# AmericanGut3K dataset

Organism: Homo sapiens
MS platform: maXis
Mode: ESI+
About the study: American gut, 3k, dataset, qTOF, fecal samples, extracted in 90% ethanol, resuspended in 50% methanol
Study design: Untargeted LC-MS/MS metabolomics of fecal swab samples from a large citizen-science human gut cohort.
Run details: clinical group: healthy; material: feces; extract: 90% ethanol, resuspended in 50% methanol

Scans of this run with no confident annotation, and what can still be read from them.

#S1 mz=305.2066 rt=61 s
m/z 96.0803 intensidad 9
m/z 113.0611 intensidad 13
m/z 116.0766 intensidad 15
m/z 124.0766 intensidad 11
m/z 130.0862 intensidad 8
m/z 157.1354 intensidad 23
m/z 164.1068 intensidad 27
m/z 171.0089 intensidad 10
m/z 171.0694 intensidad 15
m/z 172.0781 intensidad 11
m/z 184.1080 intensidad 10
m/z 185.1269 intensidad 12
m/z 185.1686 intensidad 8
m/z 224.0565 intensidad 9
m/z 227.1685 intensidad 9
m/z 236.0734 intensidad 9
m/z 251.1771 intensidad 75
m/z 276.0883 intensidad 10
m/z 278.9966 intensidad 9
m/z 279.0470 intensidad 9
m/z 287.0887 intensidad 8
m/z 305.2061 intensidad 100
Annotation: By mass alone: 130.0862 C6H12NO2+, 96.0803 C6H10N+. No formula scored well. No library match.

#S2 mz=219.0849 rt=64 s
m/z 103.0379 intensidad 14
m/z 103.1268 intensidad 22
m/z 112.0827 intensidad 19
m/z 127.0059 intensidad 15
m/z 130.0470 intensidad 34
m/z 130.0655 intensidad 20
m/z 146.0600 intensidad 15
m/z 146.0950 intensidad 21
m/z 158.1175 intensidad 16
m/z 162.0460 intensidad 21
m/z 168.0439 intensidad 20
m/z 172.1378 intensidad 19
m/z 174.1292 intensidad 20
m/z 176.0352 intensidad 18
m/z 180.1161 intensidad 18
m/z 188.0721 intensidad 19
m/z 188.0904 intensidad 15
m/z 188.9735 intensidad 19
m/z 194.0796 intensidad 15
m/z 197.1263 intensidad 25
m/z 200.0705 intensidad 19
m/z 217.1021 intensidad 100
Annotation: No formula scored well. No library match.

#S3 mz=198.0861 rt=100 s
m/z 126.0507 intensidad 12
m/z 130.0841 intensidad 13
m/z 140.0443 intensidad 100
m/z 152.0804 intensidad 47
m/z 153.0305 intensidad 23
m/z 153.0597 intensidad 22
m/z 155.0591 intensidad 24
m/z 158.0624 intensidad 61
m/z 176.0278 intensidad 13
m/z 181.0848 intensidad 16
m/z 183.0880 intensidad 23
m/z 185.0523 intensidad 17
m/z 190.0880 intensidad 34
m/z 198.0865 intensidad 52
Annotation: Neutral losses: CH2O2 to 152.0804. By mass alone: 140.0443 C5H6N3O2+. No formula scored well. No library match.

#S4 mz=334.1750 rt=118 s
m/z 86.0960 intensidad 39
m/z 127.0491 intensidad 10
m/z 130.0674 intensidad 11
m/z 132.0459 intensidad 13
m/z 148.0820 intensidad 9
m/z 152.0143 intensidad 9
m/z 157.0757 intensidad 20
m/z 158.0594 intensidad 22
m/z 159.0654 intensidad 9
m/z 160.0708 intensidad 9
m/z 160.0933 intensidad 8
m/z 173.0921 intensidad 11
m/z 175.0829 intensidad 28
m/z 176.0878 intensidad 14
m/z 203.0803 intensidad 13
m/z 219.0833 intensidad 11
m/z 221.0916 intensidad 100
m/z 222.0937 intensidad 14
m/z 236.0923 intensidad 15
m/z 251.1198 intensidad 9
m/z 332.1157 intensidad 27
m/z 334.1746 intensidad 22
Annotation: Ion formula probably C15H25N3NaO4+. Another ion of the same compound would help confirm this. Confidence 0.52.
Annotated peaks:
m/z 334.1746 C15H25N3NaO4+ precursor
m/z 236.0923 C12H14NO4+ (loss of C3H11N2Na)
m/z 221.0916 C11H13N2O3+
m/z 175.0829 C8H12N2NaO+
m/z 173.0921 C7H13N2O3+
m/z 160.0708 C5H10N3O3+
m/z 158.0594 C10H8NO+
m/z 157.0757 C10H9N2+
m/z 127.0491 C5H7N2O2+
m/z 86.0960 C5H12N+

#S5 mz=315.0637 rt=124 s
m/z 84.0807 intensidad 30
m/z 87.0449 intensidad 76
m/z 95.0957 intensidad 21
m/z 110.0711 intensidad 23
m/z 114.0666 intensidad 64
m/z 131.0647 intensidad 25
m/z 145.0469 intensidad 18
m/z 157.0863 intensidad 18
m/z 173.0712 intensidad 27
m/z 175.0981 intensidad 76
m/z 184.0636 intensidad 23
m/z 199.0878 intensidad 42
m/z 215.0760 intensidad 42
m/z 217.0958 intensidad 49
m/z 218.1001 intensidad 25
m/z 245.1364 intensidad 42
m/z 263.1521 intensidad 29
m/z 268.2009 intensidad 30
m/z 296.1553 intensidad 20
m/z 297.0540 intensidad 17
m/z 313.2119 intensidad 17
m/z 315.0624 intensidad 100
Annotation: Neutral losses: H2O to 297.0540. By mass alone: 157.0863 C8H13O3+, 110.0711 C5H8N3+, 84.0807 C5H10N+. No formula scored well. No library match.

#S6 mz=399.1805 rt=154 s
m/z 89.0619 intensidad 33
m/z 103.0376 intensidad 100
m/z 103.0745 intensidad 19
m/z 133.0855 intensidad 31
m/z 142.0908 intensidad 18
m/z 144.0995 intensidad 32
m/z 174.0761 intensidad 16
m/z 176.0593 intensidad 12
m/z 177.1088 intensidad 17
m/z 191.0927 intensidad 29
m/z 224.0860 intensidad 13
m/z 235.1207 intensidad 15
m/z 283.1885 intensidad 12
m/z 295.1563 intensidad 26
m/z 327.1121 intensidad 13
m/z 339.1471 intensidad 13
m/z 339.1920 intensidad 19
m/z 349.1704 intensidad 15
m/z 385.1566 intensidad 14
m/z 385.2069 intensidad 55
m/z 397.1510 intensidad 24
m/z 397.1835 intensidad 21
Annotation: By mass alone: 133.0855 C6H13O3+. No formula scored well. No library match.

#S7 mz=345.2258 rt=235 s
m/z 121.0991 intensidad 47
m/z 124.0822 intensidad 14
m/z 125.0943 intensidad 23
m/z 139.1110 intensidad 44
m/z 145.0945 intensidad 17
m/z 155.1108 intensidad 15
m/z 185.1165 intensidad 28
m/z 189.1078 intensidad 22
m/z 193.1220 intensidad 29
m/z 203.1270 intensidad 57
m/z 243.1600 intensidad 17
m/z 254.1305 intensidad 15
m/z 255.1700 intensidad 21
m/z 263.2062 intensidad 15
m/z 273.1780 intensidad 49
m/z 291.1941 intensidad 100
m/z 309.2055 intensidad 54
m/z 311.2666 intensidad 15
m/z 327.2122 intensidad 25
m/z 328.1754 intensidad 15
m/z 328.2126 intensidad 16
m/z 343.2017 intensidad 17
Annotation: Ion formula probably C18H33O6+.

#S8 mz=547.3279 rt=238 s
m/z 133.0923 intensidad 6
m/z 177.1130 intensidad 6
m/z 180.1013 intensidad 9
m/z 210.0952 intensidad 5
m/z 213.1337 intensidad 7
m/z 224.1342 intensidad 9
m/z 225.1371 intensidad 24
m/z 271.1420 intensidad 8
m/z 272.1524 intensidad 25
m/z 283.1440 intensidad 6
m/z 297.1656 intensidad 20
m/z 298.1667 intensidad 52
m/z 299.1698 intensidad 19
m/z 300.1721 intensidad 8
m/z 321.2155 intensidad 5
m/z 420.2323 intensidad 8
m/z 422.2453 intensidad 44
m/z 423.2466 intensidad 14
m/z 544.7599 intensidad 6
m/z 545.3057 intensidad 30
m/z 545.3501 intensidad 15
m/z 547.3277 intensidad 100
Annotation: Ion C32H43N4O4+, likely [M+H]+ of C32H42N4O4; structure open. This scan alone may not settle the call. Confidence 0.70.
Annotated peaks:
m/z 547.3277 C32H43N4O4+ precursor
m/z 422.2453 C30H32NO+
m/z 420.2323 C30H30NO+
m/z 321.2155 C18H29N2O3+
m/z 298.1667 C18H22N2O2+•
m/z 283.1440 C17H19N2O2+
m/z 272.1524 C16H20N2O2+•
m/z 225.1371 C15H17N2+
m/z 213.1337 C9H17N4O2+
m/z 180.1013 C10H14NO2+

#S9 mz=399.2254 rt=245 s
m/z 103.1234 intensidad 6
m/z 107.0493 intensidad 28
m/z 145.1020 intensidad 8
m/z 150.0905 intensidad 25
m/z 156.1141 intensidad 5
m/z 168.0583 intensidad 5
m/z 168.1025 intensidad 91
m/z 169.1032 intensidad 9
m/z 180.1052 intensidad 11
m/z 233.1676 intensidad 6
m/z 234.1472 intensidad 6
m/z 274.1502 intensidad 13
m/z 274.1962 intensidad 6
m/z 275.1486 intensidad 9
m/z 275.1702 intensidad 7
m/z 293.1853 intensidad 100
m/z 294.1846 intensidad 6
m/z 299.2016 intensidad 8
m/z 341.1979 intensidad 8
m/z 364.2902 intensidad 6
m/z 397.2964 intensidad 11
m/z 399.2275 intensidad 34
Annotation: Ion C23H31N2O4+, likely [M+H]+ of C23H30N2O4; structure open. This scan alone may not settle the call. Confidence 0.78.
Annotated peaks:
m/z 399.2275 C23H31N2O4+ precursor
m/z 294.1846 C20H24NO+
m/z 293.1853 C16H25N2O3+
m/z 234.1472 C14H20NO2+
m/z 150.0905 C9H12NO+
m/z 107.0493 C7H7O+
m/z 103.1234 C5H15N2+

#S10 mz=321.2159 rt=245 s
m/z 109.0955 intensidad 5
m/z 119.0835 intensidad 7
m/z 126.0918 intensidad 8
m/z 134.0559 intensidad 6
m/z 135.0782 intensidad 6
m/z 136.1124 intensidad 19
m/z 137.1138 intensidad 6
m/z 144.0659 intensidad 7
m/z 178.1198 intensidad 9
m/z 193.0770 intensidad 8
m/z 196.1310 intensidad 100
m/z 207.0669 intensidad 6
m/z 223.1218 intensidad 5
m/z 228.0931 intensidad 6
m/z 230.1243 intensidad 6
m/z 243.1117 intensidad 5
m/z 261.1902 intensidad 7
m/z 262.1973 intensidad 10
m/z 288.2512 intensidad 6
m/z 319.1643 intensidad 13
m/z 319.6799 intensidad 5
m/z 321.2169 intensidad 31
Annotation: Ion formula probably C18H29N2O3+. This scan alone may not settle the call. Much of the strong signal is not assigned to this ion.

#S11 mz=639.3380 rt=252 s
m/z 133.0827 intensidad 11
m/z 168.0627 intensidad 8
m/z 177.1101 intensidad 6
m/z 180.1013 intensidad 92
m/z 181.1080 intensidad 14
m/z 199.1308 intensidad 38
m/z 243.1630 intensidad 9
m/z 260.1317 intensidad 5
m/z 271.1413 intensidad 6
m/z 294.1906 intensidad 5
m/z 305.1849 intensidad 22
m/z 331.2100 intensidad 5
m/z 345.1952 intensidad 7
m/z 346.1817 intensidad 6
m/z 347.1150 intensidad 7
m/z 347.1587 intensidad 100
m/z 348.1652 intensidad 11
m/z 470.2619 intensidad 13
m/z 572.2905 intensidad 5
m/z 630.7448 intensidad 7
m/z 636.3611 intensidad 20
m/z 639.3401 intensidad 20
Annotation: Ion C34H47N4O8+, likely [M+H]+ of C34H46N4O8; structure open. This scan alone may not settle the call. Confidence 0.72.
Annotated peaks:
m/z 639.3401 C34H47N4O8+ precursor
m/z 470.2619 C26H36N3O5+
m/z 348.1652 C15H26NO8+
m/z 347.1587 C18H23N2O5+
m/z 345.1952 C23H25N2O+
m/z 331.2100 C17H31O6+
m/z 305.1849 C17H25N2O3+
m/z 294.1906 C13H28NO6+
m/z 181.1080 C8H13N4O+
m/z 180.1013 C10H14NO2+

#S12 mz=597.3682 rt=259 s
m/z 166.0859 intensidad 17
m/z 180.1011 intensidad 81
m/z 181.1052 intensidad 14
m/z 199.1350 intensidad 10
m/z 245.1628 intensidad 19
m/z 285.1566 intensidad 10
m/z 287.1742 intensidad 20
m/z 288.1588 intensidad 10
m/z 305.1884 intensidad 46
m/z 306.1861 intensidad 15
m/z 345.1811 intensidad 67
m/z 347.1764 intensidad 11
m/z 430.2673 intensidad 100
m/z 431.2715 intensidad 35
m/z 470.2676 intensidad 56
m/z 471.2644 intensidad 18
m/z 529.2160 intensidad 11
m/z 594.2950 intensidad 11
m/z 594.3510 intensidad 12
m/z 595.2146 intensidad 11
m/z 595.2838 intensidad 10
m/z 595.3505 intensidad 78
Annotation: Tentatively Stercobilinogen, CCC1C(=O)NC(Cc2[nH]c(Cc3[nH]c(CC4NC(=O)C(C)C4CC)c(C)c3CCC(=O)O)c(CCC(=O)O)c2C)C1C (C33H48N4O6, [M+H]+). Confidence 0.67.
Annotated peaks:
m/z 471.2644 C30H35N2O3+
m/z 470.2676 C31H36NO3+
m/z 430.2673 C24H36N3O4+
m/z 345.1811 C19H25N2O4+
m/z 305.1884 C22H25O+
m/z 288.1588 C17H22NO3+
m/z 287.1742 C17H23N2O2+
m/z 285.1566 C14H23NO5+•
m/z 199.1350 C14H17N+•
m/z 180.1011 C10H14NO2+
m/z 166.0859 C9H12NO2+
Ranked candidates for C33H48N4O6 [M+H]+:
0.67 Stercobilinogen, CCC1C(=O)NC(Cc2[nH]c(Cc3[nH]c(CC4NC(=O)C(C)C4CC)c(C)c3CCC(=O)O)c(CCC(=O)O)c2C)C1C
0.33 something else

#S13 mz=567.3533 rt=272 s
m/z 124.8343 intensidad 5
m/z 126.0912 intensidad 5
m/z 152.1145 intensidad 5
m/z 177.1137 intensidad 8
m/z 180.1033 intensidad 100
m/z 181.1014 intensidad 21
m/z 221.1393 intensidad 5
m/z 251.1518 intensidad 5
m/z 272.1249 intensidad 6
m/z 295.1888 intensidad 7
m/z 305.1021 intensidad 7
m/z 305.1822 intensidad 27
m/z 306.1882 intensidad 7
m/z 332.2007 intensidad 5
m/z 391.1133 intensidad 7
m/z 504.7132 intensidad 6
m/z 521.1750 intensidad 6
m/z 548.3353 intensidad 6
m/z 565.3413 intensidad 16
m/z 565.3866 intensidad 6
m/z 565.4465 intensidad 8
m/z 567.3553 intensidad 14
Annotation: Ion formula probably C32H47N4O5+. This scan alone may not settle the call.

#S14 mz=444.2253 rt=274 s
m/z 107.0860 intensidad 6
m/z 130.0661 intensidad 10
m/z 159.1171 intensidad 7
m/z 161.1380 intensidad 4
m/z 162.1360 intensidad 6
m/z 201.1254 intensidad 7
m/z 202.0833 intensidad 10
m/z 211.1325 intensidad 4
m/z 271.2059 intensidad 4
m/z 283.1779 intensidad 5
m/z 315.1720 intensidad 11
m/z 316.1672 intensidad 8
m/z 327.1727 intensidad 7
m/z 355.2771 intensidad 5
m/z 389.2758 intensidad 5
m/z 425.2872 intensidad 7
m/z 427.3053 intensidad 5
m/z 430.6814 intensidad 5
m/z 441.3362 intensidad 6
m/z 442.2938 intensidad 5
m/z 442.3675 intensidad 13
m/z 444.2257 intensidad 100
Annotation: Ion formula C25H31N3NaO3+; adduct and structure open. Another ion of the same compound would help confirm this.

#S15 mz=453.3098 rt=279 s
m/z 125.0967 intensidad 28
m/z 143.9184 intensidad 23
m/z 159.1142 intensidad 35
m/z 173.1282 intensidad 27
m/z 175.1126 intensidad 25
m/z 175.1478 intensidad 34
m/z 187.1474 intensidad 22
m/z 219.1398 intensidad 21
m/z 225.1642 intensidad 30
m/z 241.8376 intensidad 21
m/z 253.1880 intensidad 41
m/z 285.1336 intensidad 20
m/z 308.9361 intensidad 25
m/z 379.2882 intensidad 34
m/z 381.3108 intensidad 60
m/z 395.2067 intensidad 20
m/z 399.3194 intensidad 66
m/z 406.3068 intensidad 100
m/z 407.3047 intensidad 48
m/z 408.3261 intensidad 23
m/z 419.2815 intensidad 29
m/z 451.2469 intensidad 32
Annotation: Neutral losses: CH2O2 to 407.3047. By mass alone: 173.1282 C8H17N2O2+. No formula scored well. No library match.

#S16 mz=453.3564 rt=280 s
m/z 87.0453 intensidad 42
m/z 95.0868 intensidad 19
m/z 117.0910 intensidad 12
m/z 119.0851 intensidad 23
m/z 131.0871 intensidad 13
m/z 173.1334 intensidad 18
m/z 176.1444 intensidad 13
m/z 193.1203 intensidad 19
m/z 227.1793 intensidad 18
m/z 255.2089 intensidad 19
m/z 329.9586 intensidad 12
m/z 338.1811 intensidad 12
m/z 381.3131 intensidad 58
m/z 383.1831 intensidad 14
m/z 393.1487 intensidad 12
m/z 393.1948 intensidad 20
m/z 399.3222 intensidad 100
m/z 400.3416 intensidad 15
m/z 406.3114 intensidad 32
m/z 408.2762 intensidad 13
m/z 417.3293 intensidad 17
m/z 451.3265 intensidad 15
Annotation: Ion formula probably C27H49O5+.

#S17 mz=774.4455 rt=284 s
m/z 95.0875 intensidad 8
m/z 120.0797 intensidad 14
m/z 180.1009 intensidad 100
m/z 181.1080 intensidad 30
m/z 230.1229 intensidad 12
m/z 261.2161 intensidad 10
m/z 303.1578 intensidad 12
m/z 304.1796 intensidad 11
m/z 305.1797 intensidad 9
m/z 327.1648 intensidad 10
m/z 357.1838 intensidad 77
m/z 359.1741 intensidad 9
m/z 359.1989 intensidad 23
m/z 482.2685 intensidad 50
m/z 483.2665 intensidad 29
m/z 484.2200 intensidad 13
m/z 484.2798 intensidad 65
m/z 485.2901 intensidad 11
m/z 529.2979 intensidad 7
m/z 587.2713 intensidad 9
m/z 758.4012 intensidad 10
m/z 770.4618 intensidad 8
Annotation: By mass alone: 120.0797 C8H10N+. No formula scored well. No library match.

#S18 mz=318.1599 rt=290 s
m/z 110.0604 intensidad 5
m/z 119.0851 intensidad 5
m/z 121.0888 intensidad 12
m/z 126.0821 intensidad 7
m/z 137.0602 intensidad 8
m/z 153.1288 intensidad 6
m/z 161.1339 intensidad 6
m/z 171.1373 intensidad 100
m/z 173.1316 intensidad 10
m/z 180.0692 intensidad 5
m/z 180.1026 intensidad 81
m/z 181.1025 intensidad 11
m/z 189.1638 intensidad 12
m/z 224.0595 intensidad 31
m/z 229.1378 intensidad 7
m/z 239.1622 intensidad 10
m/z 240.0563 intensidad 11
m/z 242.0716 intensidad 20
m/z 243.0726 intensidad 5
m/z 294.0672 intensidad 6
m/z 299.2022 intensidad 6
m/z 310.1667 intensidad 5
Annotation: By mass alone: 173.1316 C13H17+, 119.0851 C9H11+. No formula scored well. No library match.

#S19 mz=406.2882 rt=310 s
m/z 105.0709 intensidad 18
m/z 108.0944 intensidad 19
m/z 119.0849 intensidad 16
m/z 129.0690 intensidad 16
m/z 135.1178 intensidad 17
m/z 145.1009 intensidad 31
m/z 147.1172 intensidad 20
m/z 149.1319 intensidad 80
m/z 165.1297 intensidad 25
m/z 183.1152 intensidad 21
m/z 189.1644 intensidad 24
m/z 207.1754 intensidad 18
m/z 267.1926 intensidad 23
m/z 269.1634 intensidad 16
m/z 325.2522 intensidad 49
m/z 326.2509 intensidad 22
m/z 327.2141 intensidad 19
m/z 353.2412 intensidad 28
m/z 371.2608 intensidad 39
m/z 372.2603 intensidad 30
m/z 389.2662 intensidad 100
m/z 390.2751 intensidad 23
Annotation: Ion formula probably C23H40N3OS+.

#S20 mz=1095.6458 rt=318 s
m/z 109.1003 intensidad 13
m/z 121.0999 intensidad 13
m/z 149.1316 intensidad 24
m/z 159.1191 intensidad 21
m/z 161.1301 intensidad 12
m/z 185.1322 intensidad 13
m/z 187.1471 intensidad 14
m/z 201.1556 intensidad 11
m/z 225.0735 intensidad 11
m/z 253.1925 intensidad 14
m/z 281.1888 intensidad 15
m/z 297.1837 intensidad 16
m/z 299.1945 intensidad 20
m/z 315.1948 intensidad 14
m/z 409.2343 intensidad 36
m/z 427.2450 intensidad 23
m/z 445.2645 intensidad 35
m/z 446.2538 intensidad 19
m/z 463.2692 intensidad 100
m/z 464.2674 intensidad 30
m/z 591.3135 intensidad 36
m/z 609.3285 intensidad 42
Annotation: By mass alone: 149.1316 C11H17+, 109.1003 C8H13+. No formula scored well. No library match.

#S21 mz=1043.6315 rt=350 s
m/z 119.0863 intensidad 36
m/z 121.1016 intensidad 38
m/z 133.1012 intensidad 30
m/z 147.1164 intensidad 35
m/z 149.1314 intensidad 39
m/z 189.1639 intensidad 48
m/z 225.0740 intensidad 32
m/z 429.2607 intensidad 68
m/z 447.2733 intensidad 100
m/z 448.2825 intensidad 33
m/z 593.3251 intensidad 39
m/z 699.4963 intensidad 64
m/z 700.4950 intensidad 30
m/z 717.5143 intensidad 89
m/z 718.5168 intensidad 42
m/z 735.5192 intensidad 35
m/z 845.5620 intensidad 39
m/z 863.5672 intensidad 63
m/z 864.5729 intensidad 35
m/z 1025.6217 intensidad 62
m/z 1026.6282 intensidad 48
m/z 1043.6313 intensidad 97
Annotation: Neutral losses: H2O to 1025.6217, C6H12O6 to 863.5672. By mass alone: 149.1314 C11H17+, 147.1164 C11H15+, 133.1012 C10H13+, 121.1016 C9H13+. No formula scored well. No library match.

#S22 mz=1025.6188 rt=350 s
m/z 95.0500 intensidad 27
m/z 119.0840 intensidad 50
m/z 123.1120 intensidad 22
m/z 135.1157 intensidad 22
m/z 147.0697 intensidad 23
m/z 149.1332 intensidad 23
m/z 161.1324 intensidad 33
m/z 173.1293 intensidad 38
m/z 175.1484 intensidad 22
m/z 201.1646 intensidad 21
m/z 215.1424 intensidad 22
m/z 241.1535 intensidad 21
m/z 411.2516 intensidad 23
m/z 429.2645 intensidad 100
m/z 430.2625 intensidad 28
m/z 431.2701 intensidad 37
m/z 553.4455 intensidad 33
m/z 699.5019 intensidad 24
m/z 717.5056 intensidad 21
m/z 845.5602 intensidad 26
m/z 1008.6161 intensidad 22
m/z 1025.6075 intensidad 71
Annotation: By mass alone: 161.1324 C12H17+, 135.1157 C10H15+. No formula scored well. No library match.
